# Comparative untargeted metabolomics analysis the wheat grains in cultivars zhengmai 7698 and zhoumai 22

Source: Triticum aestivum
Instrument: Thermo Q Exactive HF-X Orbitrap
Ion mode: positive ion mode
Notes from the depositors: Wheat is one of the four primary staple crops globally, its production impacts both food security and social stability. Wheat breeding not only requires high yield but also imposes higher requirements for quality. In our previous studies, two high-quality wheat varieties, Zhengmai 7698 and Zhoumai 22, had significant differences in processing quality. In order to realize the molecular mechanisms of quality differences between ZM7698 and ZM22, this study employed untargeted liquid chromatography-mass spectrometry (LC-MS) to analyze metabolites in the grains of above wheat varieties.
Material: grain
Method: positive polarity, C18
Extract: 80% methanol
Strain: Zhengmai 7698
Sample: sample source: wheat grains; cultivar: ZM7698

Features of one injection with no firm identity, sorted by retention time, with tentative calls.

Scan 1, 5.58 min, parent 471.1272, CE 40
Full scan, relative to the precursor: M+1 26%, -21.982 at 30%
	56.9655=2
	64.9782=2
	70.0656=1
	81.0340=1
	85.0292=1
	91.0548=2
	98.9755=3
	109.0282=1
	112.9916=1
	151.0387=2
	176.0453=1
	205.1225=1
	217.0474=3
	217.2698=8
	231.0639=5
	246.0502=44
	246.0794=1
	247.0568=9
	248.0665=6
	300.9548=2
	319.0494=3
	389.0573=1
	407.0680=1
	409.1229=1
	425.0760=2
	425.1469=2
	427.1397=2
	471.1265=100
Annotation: Candidate ion formulas, none certain: C16H29N2O10P2+ (80% of fragment height). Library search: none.

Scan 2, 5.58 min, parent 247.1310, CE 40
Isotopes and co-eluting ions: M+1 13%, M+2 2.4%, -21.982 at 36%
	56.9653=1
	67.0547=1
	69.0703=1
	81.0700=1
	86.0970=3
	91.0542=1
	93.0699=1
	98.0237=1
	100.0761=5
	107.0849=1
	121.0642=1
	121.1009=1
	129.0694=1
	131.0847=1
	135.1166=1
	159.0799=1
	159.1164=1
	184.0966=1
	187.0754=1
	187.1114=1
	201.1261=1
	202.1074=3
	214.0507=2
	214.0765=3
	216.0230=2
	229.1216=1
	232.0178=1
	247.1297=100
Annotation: Precursor loses H2O to 229.1216, CH2O2 to 201.1261, C2H4O2 to 187.1114. Small ions: 159.1164 C12H15+, 135.1166 C10H15+, 121.1009 C9H13+, 100.0761 C5H10NO+, 93.0699 C7H9+, 91.0542 C7H7+, 86.0970 C5H12N+, 81.0700 C6H9+, 69.0703 C5H9+, 67.0547 C5H7+. No formula scored well. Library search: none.

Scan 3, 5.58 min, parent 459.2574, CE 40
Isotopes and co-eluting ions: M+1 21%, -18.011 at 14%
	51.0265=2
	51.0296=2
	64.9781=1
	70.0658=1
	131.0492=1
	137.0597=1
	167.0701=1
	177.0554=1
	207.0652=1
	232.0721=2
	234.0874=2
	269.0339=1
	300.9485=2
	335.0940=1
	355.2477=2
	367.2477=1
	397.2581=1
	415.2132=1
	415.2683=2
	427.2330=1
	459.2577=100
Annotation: Precursor loses CH4O to 427.2330, CO2 to 415.2683. Small ions: 70.0658 C4H8N+. No formula scored well. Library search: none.

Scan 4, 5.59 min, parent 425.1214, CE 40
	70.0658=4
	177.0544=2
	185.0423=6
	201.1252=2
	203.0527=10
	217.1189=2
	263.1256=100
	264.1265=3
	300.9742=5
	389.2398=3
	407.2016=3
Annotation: Ion formula probably C23H21O8+. May be an in-source fragment. The spectrum may be mixed.

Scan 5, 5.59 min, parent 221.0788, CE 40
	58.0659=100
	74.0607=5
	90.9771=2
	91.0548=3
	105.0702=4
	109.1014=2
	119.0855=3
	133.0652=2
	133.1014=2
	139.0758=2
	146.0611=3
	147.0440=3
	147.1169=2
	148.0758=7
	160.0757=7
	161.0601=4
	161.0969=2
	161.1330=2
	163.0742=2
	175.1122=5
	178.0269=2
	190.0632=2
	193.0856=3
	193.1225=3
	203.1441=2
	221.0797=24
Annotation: Ion formula probably C10H14NaO4+. This spectrum alone may not be enough to confirm it. The spectrum may be mixed.

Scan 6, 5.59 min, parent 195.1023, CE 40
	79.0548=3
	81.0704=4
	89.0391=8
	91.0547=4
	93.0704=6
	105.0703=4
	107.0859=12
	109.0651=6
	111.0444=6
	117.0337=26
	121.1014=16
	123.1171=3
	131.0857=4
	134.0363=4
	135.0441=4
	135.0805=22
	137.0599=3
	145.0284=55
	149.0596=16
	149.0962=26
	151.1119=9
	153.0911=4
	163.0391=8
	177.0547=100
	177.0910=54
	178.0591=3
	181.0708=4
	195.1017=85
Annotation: Ion formula C11H15O3+; adduct and structure open. The spectrum may be mixed.
Peak assignments: 195.1017 precursor; 177.0910 C11H13O2+ (H2O lost); 151.1119 C10H15O+ (CO2 lost); 149.0962 C10H13O+ (CH2O2 lost); 149.0596 C9H9O2+ (C2H6O lost); 135.0805 C9H11O+ (C2H4O2 lost); 131.0857 C10H11+ (CH2O2 + H2O lost); 121.1014 C9H13+ (C2H2O3 lost); 117.0337 C8H5O+ (C3H10O2 lost); 111.0444 C6H7O2+ (C5H8O lost); 109.0651 C7H9O+ (C4H6O2 lost); 107.0859 C8H11+ (C3H4O3 lost); 93.0704 C7H9+; 91.0547 C7H7+; 89.0391 C7H5+

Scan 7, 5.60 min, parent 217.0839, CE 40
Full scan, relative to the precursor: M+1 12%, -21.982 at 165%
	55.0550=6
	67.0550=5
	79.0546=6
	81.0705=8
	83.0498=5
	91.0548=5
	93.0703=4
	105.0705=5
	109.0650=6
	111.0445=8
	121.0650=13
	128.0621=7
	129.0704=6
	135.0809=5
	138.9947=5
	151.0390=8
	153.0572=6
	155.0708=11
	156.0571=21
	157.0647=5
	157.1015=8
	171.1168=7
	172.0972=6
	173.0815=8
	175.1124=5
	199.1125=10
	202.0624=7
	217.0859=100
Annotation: Small ions: 155.0708 C8H11O3+, 135.0809 C9H11O+, 121.0650 C8H9O+, 111.0445 C6H7O2+, 109.0650 C7H9O+, 105.0705 C8H9+, 93.0703 C7H9+, 91.0548 C7H7+, 83.0498 C5H7O+, 81.0705 C6H9+, 79.0546 C6H7+, 67.0550 C5H7+, 55.0550 C4H7+. No formula scored well. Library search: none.

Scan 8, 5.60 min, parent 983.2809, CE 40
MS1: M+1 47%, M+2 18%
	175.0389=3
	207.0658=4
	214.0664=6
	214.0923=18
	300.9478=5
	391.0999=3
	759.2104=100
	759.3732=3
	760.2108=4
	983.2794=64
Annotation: C45H52NaO23+; most likely C45H52O23 as [M+Na]+. No structure assigned. Class: Cinnamic acids and derivatives.
Candidates for C45H52O23 [M+Na]+, with the chance of each: COc1cc(C=CC(=O)OC2OC(COC3OC(CO)C(O)C(O)C3OC(=O)C=Cc3cc(OC)c(O)c(OC)c3)C(O)C(O)C2OC(=O)C=Cc2cc(OC)c(O)c(OC)c2)cc(OC)c1O, p=29%; COc1cc(C=CC(=O)OCC2OC(OC3(CO)OC(CO)C(OC(=O)C=Cc4cc(OC)c(O)c(OC)c4)C3OC(=O)C=Cc3cc(OC)c(O)c(OC)c3)C(O)C(O)C2O)cc(OC)c1O, p=5%; COc1cc(C=CC(=O)OCC2OC(OCC3OC(OC(=O)C=Cc4cc(OC)c(O)c(OC)c4)C(OC(=O)C=Cc4cc(OC)c(O)c(OC)c4)C(O)C3O)C(O)C(O)C2O)cc(OC)c1O, p=4%; COc1cc(C=CC(=O)OCC2OC(OC3(CO)OC(COC(=O)C=Cc4cc(OC)c(O)c(OC)c4)C(O)C3OC(=O)C=Cc3cc(OC)c(O)c(OC)c3)C(O)C(O)C2O)cc(OC)c1O, p=3%; none of these, p=59%
Peak assignments: 983.2794 precursor; 759.2104 C34H40NaO18+; 207.0658 C11H11O4+

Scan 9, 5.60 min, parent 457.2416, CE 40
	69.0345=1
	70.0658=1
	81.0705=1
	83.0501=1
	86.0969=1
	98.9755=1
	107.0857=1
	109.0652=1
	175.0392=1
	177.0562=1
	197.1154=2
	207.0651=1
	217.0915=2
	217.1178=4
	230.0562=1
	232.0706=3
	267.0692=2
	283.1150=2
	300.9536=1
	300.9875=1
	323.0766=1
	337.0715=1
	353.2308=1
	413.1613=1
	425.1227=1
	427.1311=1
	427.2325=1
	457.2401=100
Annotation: Ion formula probably C19H33N6O7+. This spectrum alone may not be enough to confirm it. The spectrum may be mixed.
Peak assignments: 457.2401 precursor; 427.2325 C18H31N6O6+ (CH2O lost); 283.1150 C10H15N6O4+; 230.0562 C11H8N3O3+; 207.0651 C11H11O4+; 197.1154 C7H13N6O+; 175.0392 C10H7O3+; 109.0652 C7H9O+; 107.0857 C8H11+; 86.0969 C5H12N+; 83.0501 C5H7O+; 81.0705 C6H9+; 70.0658 C4H8N+; 69.0345 C4H5O+

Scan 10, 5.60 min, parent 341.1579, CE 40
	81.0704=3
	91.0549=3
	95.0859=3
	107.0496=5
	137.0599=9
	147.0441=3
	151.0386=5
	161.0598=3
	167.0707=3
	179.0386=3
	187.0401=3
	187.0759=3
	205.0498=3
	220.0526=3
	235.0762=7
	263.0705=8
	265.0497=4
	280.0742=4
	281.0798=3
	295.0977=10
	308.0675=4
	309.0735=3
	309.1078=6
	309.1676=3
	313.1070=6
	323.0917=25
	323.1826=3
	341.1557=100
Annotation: Probably not a sample metabolite as such: calcium adduct ion, CaC15H29N2O2S+. The spectrum may be mixed.

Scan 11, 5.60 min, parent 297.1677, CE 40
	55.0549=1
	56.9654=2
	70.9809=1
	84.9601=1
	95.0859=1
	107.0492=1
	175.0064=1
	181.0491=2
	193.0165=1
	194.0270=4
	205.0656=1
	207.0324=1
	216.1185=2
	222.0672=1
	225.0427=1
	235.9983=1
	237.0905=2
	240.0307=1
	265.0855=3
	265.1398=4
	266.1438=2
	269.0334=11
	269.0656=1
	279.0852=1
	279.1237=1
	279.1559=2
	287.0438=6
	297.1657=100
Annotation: Small ions: 95.0859 C7H11+, 55.0549 C4H7+. No formula scored well. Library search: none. The spectrum may be mixed.

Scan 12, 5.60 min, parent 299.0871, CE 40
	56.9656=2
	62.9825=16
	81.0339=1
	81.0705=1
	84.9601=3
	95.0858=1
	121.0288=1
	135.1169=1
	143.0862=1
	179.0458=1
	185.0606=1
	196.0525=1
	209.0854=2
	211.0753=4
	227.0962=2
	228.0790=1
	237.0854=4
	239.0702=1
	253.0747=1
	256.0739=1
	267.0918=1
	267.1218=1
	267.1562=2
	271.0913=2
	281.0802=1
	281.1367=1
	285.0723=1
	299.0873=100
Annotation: Small ions: 143.0862 C11H11+, 95.0858 C7H11+, 81.0705 C6H9+, 81.0339 C5H5O+. No formula scored well. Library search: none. The spectrum may be mixed.

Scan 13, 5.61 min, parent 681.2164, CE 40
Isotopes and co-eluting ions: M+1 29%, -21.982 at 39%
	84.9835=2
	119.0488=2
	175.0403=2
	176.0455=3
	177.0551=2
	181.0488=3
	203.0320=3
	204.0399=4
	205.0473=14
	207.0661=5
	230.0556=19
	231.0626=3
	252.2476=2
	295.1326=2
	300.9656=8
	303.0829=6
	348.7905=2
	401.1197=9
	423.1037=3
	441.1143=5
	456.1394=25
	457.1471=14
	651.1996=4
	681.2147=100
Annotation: No formula scored well. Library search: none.

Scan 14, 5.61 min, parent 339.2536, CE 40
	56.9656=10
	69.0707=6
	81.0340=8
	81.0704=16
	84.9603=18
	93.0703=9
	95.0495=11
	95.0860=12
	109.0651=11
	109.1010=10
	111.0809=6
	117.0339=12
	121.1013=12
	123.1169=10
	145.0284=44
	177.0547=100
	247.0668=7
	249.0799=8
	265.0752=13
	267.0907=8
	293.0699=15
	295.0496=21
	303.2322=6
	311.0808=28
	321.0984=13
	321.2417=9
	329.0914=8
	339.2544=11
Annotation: Ion formula C20H35O4+; adduct and structure open. This ion alone may not settle the call. The spectrum may be mixed.

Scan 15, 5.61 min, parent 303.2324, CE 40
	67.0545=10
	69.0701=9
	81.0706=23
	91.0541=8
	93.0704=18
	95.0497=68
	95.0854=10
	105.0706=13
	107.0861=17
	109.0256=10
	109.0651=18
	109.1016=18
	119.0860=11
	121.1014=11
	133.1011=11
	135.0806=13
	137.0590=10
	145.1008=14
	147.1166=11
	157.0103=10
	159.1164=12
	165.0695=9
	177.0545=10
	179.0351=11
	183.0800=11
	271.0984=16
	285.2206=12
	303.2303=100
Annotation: Candidate ion formulas, none certain: C20H31O2+ (82% of fragment height). Assuming C20H31O2+: fragments: 285.2206 C20H29O+, 159.1164 C12H15+, 147.1166 C11H15+, 145.1008 C11H13+, 135.0806 C9H11O+, 133.1011 C10H13+, 121.1014 C9H13+, 119.0860 C9H11+, 109.1016 C8H13+, 109.0651 C7H9O+, 107.0861 C8H11+, 105.0706 C8H9+, 95.0854 C7H11+, 95.0497 C6H7O+, 93.0704 C7H9+, 91.0541 C7H7+, 81.0706 C6H9+, 69.0701 C5H9+, 67.0545 C5H7+. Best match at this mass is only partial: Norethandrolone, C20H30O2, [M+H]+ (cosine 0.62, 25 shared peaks). The spectrum may be mixed.

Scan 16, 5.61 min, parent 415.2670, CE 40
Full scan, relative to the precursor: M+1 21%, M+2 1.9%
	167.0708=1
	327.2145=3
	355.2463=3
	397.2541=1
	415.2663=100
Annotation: Ion formula probably C20H40NaO7+. This ion alone may not settle the call.
Peak assignments: 415.2663 precursor; 355.2463 C18H36NaO5+ (C2H4O2 lost); 327.2145 C16H32NaO5+ (C4H8O2 lost); 167.0708 C9H11O3+

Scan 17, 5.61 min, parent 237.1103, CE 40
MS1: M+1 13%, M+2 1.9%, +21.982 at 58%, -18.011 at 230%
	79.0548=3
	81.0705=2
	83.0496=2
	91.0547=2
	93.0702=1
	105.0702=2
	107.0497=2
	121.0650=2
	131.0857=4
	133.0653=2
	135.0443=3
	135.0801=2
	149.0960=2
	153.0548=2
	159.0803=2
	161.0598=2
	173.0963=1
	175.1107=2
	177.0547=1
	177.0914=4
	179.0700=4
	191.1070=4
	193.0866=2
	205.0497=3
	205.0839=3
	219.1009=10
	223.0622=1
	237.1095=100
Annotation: C11H18NaO4+; most likely C11H18O4 as [M+Na]+. No structure assigned. A better scan would help confirm this.
Peak assignments: 237.1095 precursor; 205.0839 C10H14NaO3+ (CH4O lost); 177.0914 C11H13O2+ (H5NaO2 lost); 175.1107 C10H16NaO+ (CH2O3 lost); 159.0803 C11H11O+ (H7NaO3 lost); 153.0548 C8H9O3+ (C3H9NaO lost); 149.0960 C10H13O+ (CH5NaO3 lost); 135.0801 C9H11O+; 135.0443 C8H7O2+; 133.0653 C9H9O+; 131.0857 C10H11+; 121.0650 C8H9O+; 107.0497 C7H7O+; 105.0702 C8H9+; 93.0702 C7H9+; 91.0547 C7H7+; 83.0496 C5H7O+; 81.0705 C6H9+; 79.0548 C6H7+

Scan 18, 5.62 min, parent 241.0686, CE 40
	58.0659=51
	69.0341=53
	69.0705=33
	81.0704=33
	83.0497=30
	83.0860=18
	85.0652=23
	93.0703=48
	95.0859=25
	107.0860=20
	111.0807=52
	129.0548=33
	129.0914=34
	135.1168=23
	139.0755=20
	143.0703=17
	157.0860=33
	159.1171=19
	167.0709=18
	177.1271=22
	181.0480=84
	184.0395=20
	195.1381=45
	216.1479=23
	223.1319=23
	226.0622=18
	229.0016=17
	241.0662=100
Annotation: C9H14NaO6+; most likely C9H14O6 as [M+Na]+. No structure assigned. A better scan would help confirm this. The spectrum may be mixed.
Peak assignments: 241.0662 precursor; 181.0480 C7H10NaO4+ (C2H4O2 lost); 167.0709 C9H11O3+ (H3NaO3 lost); 157.0860 C8H13O3+ (CHNaO3 lost); 143.0703 C7H11O3+ (C2H3NaO3 lost); 139.0755 C8H11O2+; 129.0914 C7H13O2+; 129.0548 C6H9O3+; 111.0807 C7H11O+; 95.0859 C7H11+; 93.0703 C7H9+; 85.0652 C5H9O+; 83.0860 C6H11+; 83.0497 C5H7O+; 81.0704 C6H9+; 69.0705 C5H9+; 69.0341 C4H5O+

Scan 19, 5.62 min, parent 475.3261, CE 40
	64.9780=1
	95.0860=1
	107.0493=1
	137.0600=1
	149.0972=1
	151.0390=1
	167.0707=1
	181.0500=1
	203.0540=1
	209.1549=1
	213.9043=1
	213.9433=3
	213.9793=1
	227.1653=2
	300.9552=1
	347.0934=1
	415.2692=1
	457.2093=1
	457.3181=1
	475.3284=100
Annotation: Small ions: 149.0972 C10H13O+, 107.0493 C7H7O+, 95.0860 C7H11+. No formula scored well. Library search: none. The spectrum may be mixed.
